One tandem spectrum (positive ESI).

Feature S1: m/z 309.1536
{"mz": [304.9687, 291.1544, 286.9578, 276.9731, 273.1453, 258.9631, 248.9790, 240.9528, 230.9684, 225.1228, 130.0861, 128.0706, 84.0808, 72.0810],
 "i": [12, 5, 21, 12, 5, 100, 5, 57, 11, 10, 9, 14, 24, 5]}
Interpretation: Small ions: 84.0808 C5H10N+, 72.0810 C4H10N+. Possible markers: 84.0808 (lysine or pipecolate immonium). Formula: undetermined. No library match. Observed at 0.2 min.

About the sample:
Organism: Mus musculus
Instrument: Q Exactive
Method: C18 UHPLC, Q Exactive, positive mode
Material: feces
Strain: C57BL/6N
Study: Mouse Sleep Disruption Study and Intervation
Keywords: Sleep Disruption
Accession: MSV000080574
